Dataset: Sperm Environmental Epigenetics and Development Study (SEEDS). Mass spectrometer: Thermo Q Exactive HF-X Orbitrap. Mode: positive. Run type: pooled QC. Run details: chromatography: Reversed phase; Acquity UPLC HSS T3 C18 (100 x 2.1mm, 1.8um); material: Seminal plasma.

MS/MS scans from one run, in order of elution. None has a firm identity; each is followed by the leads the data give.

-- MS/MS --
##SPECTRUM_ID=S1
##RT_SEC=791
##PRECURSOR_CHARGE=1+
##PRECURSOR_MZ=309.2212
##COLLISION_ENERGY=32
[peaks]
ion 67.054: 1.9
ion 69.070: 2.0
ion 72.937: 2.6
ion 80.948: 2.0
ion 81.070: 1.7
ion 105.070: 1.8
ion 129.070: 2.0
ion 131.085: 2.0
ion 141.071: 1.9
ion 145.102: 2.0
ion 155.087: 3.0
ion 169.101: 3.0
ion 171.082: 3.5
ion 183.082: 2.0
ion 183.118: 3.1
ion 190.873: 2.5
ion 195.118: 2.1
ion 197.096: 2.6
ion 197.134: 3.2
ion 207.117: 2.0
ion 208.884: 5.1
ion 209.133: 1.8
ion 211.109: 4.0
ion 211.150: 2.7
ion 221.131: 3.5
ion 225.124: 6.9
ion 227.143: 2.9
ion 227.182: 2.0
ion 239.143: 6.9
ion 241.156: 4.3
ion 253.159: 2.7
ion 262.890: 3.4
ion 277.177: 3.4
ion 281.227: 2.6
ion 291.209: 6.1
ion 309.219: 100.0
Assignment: Losses from the precursor: CO to 281.227, C4H8 to 253.159. Low-mass fragments fit 169.101 C13H13+, 131.085 C10H11+, 129.070 C10H9+. No confident formula. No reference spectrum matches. The spectrum may be mixed.

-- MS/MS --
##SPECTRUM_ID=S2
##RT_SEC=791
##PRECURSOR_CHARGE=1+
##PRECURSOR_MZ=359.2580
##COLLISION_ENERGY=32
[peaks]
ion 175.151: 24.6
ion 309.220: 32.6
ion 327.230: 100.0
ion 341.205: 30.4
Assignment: Composition C23H35O3+; not identified further. This scan alone may not settle the call. The spectrum may be mixed.

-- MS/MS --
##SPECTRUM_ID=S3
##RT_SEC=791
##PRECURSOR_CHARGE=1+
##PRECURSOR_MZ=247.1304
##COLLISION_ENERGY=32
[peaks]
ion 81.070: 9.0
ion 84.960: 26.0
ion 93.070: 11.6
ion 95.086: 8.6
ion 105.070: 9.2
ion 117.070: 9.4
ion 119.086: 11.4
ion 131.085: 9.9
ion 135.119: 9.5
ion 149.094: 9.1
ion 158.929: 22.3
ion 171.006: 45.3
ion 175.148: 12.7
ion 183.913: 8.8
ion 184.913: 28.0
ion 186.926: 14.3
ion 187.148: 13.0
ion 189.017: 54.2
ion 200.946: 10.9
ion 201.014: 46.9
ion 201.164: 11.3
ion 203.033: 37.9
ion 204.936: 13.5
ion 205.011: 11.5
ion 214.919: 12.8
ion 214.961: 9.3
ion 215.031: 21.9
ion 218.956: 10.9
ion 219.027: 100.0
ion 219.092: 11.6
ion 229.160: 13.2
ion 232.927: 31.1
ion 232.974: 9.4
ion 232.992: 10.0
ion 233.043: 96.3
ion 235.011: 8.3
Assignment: Low-mass fragments fit 119.086 C9H11+, 105.070 C8H9+, 93.070 C7H9+. No confident formula. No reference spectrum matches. The spectrum may be mixed.

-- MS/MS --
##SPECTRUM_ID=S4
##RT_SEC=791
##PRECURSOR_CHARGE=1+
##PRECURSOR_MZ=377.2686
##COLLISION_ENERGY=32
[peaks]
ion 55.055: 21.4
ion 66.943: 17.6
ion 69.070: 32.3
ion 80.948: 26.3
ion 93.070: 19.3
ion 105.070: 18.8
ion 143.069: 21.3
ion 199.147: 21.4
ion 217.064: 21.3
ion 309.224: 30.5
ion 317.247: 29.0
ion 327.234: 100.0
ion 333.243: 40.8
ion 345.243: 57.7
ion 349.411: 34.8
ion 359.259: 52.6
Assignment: Losses from the precursor: H2O to 359.259, CH4O to 345.243, C2H4O2 to 317.247. Fragment formulas: 359.259 C23H35O3+, 345.243 C22H33O3+, 333.243 C21H33O3+. Tentative composition C23H37O4+.

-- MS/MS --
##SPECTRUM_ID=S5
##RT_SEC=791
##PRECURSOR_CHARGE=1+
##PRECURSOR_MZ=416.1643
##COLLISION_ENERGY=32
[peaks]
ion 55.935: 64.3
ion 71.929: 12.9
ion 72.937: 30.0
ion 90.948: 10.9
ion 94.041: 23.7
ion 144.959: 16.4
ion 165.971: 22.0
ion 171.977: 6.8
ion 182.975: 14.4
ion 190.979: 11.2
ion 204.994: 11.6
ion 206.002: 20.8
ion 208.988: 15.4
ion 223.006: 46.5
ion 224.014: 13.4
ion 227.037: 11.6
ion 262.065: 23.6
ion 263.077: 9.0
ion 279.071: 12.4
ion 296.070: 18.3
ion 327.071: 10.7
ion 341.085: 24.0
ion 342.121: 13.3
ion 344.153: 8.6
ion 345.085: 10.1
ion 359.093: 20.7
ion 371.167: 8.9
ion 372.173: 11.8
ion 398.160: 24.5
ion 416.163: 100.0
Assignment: Likely iron adduct ion: FeC14H36N2O6S+.

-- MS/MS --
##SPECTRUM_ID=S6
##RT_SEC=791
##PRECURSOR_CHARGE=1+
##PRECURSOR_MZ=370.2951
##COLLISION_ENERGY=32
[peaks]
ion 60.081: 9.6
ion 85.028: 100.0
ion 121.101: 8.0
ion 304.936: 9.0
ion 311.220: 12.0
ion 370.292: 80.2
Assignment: Candidate ion formulas, none certain: C21H40NO4+ 0.86. If C21H40NO4+: fragment formulas: 121.101 C9H13+, 85.028 C4H5O2+, 60.081 C3H10N+. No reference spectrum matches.

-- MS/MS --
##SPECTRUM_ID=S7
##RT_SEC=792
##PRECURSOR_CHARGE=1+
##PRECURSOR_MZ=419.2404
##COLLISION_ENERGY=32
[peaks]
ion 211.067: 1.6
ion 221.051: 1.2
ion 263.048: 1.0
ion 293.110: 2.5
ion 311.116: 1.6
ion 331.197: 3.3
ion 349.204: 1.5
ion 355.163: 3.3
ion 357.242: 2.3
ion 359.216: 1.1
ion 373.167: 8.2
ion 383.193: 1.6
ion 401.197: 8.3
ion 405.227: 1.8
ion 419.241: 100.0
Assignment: Tentative composition C22H36NaO6+. Another ion of the same compound would help confirm this.

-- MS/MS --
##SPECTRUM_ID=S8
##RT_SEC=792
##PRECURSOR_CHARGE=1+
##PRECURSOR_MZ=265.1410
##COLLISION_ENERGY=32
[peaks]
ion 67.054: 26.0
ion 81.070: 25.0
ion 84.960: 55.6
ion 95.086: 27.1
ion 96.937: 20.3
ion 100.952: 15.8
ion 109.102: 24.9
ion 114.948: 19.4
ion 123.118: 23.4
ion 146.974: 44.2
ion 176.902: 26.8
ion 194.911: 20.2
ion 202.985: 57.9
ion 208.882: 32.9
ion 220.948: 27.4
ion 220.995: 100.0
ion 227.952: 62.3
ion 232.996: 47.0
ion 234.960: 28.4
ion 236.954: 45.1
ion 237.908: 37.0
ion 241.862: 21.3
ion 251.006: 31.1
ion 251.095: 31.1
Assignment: Low-mass fragments fit 95.086 C7H11+, 81.070 C6H9+, 67.054 C5H7+. No confident formula. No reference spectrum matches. The spectrum may be mixed.

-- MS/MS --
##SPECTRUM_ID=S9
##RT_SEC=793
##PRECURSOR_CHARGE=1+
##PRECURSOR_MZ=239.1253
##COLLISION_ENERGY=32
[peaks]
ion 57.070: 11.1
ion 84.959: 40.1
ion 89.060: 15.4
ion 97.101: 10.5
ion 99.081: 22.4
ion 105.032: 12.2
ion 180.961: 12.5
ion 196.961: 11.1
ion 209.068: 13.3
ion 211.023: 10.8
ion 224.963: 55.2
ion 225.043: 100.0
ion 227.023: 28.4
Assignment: Reads as metal adduct ion. The spectrum may be mixed.

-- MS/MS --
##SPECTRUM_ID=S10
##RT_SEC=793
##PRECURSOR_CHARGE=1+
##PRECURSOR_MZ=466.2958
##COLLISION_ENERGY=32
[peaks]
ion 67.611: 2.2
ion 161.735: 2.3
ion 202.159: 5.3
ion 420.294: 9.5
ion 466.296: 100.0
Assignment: Composition C29H40NO4+; not identified further. This scan alone may not settle the call.

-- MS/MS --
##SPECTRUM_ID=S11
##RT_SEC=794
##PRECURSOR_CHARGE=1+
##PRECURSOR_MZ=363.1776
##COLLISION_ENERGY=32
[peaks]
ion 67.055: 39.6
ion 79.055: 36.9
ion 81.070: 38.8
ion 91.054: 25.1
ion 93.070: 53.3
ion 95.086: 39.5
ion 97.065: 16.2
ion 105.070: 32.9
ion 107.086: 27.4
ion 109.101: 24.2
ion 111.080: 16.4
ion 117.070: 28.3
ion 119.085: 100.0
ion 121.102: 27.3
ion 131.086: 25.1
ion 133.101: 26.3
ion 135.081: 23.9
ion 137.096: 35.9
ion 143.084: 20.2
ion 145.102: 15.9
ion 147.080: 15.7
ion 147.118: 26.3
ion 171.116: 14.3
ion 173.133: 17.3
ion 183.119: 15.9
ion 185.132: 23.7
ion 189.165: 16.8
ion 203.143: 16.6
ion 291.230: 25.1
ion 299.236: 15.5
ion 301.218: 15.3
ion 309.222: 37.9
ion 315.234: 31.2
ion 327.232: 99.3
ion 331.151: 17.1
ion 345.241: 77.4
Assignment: Low-mass fragments fit 119.085 C9H11+, 93.070 C7H9+, 67.055 C5H7+. No confident formula. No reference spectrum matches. The spectrum may be mixed.

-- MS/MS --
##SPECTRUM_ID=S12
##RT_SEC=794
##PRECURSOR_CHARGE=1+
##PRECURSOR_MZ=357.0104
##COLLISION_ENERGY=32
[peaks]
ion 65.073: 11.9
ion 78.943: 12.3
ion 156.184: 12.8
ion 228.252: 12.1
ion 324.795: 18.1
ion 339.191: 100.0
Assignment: Reads as inorganic or metal-containing ion. This scan alone may not settle the call. The spectrum may be mixed.

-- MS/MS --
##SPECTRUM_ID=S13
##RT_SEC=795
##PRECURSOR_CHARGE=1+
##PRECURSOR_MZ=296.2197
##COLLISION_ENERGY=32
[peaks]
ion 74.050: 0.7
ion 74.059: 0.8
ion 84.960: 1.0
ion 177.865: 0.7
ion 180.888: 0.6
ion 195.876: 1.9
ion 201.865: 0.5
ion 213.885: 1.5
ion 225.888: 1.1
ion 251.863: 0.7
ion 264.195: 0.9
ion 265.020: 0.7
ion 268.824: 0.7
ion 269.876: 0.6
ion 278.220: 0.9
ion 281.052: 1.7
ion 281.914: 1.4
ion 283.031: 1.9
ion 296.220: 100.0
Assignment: Reads as inorganic or metal-containing ion.

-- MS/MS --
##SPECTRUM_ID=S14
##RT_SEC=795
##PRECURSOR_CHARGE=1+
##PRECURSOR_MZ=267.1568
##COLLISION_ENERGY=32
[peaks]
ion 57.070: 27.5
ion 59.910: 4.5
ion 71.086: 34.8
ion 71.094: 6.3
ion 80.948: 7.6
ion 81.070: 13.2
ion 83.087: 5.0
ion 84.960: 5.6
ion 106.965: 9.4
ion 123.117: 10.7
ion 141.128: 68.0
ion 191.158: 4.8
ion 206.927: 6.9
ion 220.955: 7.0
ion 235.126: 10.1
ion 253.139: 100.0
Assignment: Low-mass fragments fit 141.128 C9H17O+, 71.086 C5H11+, 57.070 C4H9+. No confident formula. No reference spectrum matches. The spectrum may be mixed.

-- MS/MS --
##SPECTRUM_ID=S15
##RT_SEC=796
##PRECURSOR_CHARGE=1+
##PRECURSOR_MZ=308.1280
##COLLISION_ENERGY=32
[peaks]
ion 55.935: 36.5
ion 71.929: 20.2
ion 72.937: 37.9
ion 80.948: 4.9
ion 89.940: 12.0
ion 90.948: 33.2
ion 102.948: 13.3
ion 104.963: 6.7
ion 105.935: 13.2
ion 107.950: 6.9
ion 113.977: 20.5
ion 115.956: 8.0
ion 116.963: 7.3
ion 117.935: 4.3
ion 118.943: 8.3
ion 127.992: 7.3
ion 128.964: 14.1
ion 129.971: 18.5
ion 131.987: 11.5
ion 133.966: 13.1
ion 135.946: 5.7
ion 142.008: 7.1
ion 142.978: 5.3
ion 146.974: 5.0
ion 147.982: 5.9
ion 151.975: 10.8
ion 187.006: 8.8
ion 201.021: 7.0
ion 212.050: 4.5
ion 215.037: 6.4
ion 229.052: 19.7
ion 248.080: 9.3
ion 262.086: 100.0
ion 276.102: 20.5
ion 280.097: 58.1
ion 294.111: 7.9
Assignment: Likely iron adduct ion: FeC12H28O5+.

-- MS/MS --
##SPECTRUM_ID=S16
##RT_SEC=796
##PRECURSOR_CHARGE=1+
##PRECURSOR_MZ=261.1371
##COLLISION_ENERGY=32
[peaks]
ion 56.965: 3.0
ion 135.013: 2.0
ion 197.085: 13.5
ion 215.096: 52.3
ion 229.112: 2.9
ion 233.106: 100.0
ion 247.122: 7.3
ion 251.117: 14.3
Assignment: Reads as metal adduct ion. The spectrum may be mixed.
